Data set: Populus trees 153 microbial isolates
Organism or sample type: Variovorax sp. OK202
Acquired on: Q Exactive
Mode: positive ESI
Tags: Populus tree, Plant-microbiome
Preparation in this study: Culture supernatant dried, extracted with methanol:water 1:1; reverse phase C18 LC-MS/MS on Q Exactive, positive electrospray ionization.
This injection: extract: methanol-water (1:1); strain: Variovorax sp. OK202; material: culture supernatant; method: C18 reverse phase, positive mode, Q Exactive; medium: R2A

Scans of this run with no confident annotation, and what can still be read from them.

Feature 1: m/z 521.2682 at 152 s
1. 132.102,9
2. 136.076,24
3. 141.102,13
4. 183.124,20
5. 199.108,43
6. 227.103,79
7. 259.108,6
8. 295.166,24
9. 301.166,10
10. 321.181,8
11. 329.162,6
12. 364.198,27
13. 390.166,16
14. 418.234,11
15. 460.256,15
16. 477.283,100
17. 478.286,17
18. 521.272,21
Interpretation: Small ions: 141.102 C7H13N2O+, 136.076 C8H10NO+, 132.102 C6H14NO2+. Possible markers: 136.076 (tyrosine immonium).

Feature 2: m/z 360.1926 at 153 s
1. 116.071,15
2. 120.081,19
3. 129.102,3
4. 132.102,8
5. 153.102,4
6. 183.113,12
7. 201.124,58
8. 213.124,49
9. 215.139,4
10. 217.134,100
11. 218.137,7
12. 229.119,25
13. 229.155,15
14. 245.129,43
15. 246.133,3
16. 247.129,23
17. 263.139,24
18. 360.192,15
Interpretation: Likely Phe-Pro-Pro, NC(Cc1ccccc1)C(=O)N1CCCC1C(=O)N1CCCC1C(=O)O or a close isomer (C19H25N3O4, [M+H]+). Likely class: Polypeptides. Estimated probability 0.74.
Ranked candidates for C19H25N3O4 [M+H]+: Phe-Pro-Pro, NC(Cc1ccccc1)C(=O)N1CCCC1C(=O)N1CCCC1C(=O)O 0.74; Pro-Phe-Pro, O=C(NC(Cc1ccccc1)C(=O)N1CCCC1C(=O)O)C1CCCN1 0.06; none of these 0.20
Assigned peaks: m/z 116.071 C5H10NO2+; m/z 132.102 C6H14NO2+; m/z 183.113 C9H15N2O2+; m/z 201.124 C9H17N2O3+; m/z 213.124 C10H17N2O3+; m/z 217.134 C13H17N2O+; m/z 229.119 C10H17N2O4+; m/z 229.155 C11H21N2O3+; m/z 245.129 C14H17N2O2+; m/z 263.139 C14H19N2O3+; m/z 360.192 precursor

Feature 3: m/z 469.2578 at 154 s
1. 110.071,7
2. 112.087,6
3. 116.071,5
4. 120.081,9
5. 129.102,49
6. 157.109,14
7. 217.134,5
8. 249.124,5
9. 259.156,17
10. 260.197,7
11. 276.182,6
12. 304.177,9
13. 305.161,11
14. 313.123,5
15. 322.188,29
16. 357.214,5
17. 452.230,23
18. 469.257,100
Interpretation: Tentatively Arg-Phe-Phe, NC(N)=NCCCC(N)C(=O)NC(Cc1ccccc1)C(=O)NC(Cc1ccccc1)C(=O)O or a related isomer (C24H32N6O4, [M+H]+). Likely class: Polypeptides. Estimated probability 0.52.
Ranked candidates for C24H32N6O4 [M+H]+: Arg-Phe-Phe, NC(N)=NCCCC(N)C(=O)NC(Cc1ccccc1)C(=O)NC(Cc1ccccc1)C(=O)O 0.39; Phe-Arg-Phe, NC(N)=NCCCC(NC(=O)C(N)Cc1ccccc1)C(=O)NC(Cc1ccccc1)C(=O)O 0.05; none of these 0.56
Assigned peaks: m/z 110.071 C5H8N3+; m/z 112.087 C5H10N3+; m/z 116.071 C5H10NO2+; m/z 157.109 C6H13N4O+; m/z 217.134 C13H17N2O+; m/z 249.124 C13H17N2O3+; m/z 259.156 C14H19N4O+; m/z 260.197 C12H26N3O3+; m/z 276.182 C14H22N5O+; m/z 304.177 C15H22N5O2+; m/z 305.161 C15H21N4O3+; m/z 322.188 C15H24N5O3+; m/z 452.230 C24H30N5O4+; m/z 469.257 precursor

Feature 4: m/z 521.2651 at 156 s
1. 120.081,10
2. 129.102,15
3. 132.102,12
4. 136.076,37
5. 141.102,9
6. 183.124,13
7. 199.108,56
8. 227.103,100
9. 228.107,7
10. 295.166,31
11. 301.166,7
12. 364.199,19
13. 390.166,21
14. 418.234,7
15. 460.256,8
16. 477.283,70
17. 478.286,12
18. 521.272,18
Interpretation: Small ions: 141.102 C7H13N2O+, 136.076 C8H10NO+, 132.102 C6H14NO2+. Possible markers: 136.076 (tyrosine immonium).

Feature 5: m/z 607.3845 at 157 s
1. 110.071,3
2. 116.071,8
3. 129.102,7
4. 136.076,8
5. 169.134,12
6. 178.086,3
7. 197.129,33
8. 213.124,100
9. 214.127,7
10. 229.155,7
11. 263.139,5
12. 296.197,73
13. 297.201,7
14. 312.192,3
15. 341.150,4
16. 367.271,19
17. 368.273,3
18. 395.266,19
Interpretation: Tentatively CC(C)C(NC(=O)C1CCCN1)C(=O)NC(C(=O)NC(C(=O)N1CCCC1C(=O)N1CCCC1C(=O)O)C(C)C)C(C)C or a related isomer (C30H50N6O7, [M+H]+). Likely class: Polypeptides. Estimated probability 0.64.
Ranked candidates for C30H50N6O7 [M+H]+: CC(C)C(NC(=O)C1CCCN1)C(=O)NC(C(=O)NC(C(=O)N1CCCC1C(=O)N1CCCC1C(=O)O)C(C)C)C(C)C 0.64; CC(C)C(N)C(=O)N1CCCC1C(=O)NC(C(=O)NC(C(=O)N1CCCC1C(=O)N1CCCC1C(=O)O)C(C)C)C(C)C (in silico) 0.04; none of these 0.32
Assigned peaks: m/z 116.071 C5H10NO2+; m/z 136.076 C8H10NO+; m/z 169.134 C9H17N2O+; m/z 197.129 C10H17N2O2+; m/z 213.124 C10H17N2O3+; m/z 229.155 C11H21N2O3+; m/z 263.139 C14H19N2O3+; m/z 296.197 C15H26N3O3+; m/z 367.271 C19H35N4O3+; m/z 395.266 C20H35N4O4+

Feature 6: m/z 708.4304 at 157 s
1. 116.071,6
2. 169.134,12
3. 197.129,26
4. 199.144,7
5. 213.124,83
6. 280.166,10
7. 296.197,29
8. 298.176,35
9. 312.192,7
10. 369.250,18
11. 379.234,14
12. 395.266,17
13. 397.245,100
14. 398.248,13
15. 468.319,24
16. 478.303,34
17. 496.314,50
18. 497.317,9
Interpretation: Likely CC(C)C(NC(=O)C(NC(=O)C1CCCN1C(=O)C(N)C(C)O)C(C)C)C(=O)NC(C(=O)N1CCCC1C(=O)N1CCCC1C(=O)O)C(C)C or a close isomer (C34H57N7O9, [M+H]+). Likely class: Polypeptides. Estimated probability 0.80.
Ranked candidates for C34H57N7O9 [M+H]+: CC(C)C(NC(=O)C(NC(=O)C1CCCN1C(=O)C(N)C(C)O)C(C)C)C(=O)NC(C(=O)N1CCCC1C(=O)N1CCCC1C(=O)O)C(C)C 0.80; none of these 0.20
Assigned peaks: m/z 116.071 C5H10NO2+; m/z 169.134 C9H17N2O+; m/z 197.129 C10H17N2O2+; m/z 199.144 C10H19N2O2+; m/z 213.124 C10H17N2O3+; m/z 280.166 C14H22N3O3+; m/z 296.197 C15H26N3O3+; m/z 298.176 C14H24N3O4+; m/z 312.192 C15H26N3O4+; m/z 496.314 C24H42N5O6+

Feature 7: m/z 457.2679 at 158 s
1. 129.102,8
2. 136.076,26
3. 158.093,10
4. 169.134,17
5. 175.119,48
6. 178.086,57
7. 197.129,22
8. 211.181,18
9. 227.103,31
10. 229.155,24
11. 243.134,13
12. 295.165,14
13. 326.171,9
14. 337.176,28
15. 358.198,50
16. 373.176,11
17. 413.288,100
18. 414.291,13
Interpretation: Tentative composition C21H37N4O7+. A better scan would help confirm this. Estimated probability 0.65.
Assigned peaks: m/z 136.076 C8H10NO+; m/z 158.093 C6H12N3O2+; m/z 169.134 C9H17N2O+; m/z 175.119 C6H15N4O2+; m/z 178.086 C10H12NO2+; m/z 197.129 C10H17N2O2+; m/z 211.181 C12H23N2O+; m/z 227.103 C10H15N2O4+; m/z 229.155 C11H21N2O3+; m/z 243.134 C11H19N2O4+; m/z 295.165 C15H23N2O4+; m/z 326.171 C15H24N3O5+; m/z 337.176 C17H25N2O5+; m/z 358.198 C16H28N3O6+

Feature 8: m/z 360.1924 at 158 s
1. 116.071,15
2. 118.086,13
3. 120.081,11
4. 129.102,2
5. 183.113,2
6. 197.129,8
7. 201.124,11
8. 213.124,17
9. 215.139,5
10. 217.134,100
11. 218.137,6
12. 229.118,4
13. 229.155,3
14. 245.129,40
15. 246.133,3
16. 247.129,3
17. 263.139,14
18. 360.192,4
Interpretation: Tentatively Pro-Phe-Pro, O=C(NC(Cc1ccccc1)C(=O)N1CCCC1C(=O)O)C1CCCN1 or a related isomer (C19H25N3O4, [M+H]+). Likely class: Polypeptides. Estimated probability 0.51.
Ranked candidates for C19H25N3O4 [M+H]+: Pro-Phe-Pro, O=C(NC(Cc1ccccc1)C(=O)N1CCCC1C(=O)O)C1CCCN1 0.28; Phe-Pro-Pro, NC(Cc1ccccc1)C(=O)N1CCCC1C(=O)N1CCCC1C(=O)O 0.22; none of these 0.50
Assigned peaks: m/z 116.071 C5H10NO2+; m/z 118.086 C5H12NO2+; m/z 197.129 C10H17N2O2+; m/z 201.124 C9H17N2O3+; m/z 213.124 C10H17N2O3+; m/z 215.139 C10H19N2O3+; m/z 217.134 C13H17N2O+; m/z 245.129 C14H17N2O2+; m/z 263.139 C14H19N2O3+; m/z 360.192 precursor
